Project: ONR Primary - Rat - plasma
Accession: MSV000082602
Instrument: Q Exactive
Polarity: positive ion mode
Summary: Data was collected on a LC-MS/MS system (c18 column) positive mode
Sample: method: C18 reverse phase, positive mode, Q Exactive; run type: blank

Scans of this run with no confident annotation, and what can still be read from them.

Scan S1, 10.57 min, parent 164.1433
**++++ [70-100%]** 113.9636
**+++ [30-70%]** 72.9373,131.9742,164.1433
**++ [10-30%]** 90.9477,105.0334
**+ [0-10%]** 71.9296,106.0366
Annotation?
Likely inorganic or metal-containing ion.

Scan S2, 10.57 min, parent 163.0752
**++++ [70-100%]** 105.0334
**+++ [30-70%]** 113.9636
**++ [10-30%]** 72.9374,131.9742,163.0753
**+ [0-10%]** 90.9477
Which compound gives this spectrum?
Composition C10H11O2+; not identified further.

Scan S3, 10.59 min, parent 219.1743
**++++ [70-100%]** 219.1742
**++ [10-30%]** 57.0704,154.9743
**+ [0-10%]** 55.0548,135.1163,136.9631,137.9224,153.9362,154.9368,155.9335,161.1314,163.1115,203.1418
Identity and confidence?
Neutral losses: C4H8 to 163.1115. C15H23O+; most likely C15H22O as [M+H]+. No structure assigned.
Possible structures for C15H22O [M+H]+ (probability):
- 3,5-Di-tert-butylbenzaldehyde, CC(C)(C)c1cc(C=O)cc(C(C)(C)C)c1, p=0.22
- C=C1C=C(C(C)(C)C)C(=O)C(C(C)(C)C)=C1, p=0.10
- none of these, p=0.68

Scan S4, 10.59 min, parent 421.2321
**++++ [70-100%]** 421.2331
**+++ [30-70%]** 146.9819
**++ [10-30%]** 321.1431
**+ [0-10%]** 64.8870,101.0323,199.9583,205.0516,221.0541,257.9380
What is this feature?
Tentatively Tri(butoxyethyl)phosphate, CCCCOCCOP(=O)(OCCOCCCC)OCCOCCCC (C18H39O7P, [M+Na]+). Likely class: Organic phosphoric acids and derivatives.
Possible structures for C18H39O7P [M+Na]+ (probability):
- Tri(butoxyethyl)phosphate, CCCCOCCOP(=O)(OCCOCCCC)OCCOCCCC, p=0.68
- none of these, p=0.32

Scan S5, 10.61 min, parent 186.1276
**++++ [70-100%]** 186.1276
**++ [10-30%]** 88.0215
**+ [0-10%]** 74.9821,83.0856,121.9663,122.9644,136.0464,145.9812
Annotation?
Likely inorganic or metal-containing ion. This scan alone may not settle the call.

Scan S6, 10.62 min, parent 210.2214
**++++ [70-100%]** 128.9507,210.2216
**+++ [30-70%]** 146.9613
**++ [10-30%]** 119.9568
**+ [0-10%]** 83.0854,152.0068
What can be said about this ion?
Ion formula probably C14H28N+. Another ion of the same compound would help confirm this. Much of the strong signal is not assigned to this ion.

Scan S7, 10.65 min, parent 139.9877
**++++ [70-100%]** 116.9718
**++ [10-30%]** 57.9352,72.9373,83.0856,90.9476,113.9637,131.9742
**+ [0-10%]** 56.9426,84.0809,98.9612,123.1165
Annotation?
Likely inorganic or metal-containing ion. This scan alone may not settle the call.

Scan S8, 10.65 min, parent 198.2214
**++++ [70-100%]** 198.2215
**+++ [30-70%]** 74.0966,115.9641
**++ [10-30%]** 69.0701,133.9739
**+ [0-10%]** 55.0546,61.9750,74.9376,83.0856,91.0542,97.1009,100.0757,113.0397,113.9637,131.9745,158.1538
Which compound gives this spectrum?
C13H28N+; most likely C13H27N as [M+H]+. No structure assigned.
